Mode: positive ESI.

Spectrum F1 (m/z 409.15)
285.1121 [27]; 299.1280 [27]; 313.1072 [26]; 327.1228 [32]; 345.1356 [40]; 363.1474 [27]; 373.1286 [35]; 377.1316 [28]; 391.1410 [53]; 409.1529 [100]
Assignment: Not annotated. Observed at 4.3 min.

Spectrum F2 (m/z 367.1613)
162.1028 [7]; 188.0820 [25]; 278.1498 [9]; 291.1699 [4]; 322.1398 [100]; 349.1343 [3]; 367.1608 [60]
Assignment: By mass alone: 162.1028 C9H12N3+. Observed at 4.3 min.

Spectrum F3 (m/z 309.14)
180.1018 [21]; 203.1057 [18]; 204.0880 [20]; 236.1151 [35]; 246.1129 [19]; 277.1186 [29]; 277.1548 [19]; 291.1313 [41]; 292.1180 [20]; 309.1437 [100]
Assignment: No confident match or formula. Observed at 4.0 min.

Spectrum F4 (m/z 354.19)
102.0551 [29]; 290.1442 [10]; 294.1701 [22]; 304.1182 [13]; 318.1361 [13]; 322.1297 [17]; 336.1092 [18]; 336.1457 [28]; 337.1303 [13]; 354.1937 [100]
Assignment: By mass alone: 102.0551 C4H8NO2+. Observed at 4.1 min.

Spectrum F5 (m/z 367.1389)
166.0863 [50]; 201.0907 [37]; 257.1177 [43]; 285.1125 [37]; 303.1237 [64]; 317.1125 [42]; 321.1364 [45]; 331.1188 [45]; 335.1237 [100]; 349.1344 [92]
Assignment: No confident match or formula. Observed at 4.0 min.

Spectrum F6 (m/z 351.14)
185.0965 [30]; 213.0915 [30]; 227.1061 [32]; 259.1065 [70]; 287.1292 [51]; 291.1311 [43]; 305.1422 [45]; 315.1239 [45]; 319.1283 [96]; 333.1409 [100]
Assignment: No confident match or formula. Observed at 4.1 min.

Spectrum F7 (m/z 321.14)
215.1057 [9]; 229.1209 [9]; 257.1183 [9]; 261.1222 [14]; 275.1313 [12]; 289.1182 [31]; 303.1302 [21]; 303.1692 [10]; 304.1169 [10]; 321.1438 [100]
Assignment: No confident match or formula. Observed at 3.9 min.

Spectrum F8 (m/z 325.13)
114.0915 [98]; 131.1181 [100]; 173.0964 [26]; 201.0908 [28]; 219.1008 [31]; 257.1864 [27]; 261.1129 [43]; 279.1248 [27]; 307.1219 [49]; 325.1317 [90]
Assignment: By mass alone: 131.1181 C6H15N2O+, 114.0915 C6H12NO+. Observed at 4.2 min.

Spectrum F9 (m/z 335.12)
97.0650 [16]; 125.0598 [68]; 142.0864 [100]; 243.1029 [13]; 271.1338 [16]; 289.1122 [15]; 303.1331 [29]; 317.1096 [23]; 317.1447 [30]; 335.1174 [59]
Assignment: By mass alone: 142.0864 C7H12NO2+, 125.0598 C7H9O2+, 97.0650 C6H9O+. Observed at 4.1 min.

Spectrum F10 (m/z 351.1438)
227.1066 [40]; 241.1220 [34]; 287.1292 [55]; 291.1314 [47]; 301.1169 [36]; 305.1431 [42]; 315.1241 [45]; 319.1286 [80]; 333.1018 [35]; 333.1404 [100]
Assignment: Unknown. Observed at 4.0 min.

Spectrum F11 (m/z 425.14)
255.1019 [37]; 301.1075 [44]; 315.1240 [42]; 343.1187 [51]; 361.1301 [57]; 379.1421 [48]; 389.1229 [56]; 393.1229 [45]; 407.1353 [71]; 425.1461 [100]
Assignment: Likely calcium adduct ion: CaC15H31NO8S+. Observed at 3.8 min.

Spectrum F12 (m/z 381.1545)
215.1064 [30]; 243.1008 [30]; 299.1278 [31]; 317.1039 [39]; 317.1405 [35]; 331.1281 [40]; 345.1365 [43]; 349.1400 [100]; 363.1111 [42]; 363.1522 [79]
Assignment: Unknown. Observed at 3.9 min.

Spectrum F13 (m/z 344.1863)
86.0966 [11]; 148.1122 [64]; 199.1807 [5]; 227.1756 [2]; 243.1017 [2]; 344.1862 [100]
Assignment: By mass alone: 148.1122 C10H14N+, 86.0966 C5H12N+. Possible markers: 86.0966 (leucine or isoleucine immonium). Observed at 4.2 min.

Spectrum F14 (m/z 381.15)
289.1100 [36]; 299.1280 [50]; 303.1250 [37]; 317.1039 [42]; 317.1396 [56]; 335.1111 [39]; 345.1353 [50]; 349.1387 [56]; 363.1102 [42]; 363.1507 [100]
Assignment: Likely calcium adduct ion: CaC14H31NO6S+. Observed at 4.1 min.

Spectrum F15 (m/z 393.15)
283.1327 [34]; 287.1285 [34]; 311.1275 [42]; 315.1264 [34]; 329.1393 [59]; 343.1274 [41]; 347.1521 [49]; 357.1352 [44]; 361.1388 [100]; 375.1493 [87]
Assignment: Likely calcium adduct ion: CaC15H31NO6S+. Observed at 4.4 min.

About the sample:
Source given for the study: environmental samples
Mass spectrometer: Q Exactive
Study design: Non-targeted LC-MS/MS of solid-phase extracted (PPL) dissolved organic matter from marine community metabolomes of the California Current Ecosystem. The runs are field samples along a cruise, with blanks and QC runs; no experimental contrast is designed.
Run details: latitude and longitude as deposited: 34.85 N, 121.42 W; material: seawater dissolved organic matter; extract: PPL solid-phase extraction, methanol elution; method: C18 reverse phase, positive ESI, Q Exactive
Dataset: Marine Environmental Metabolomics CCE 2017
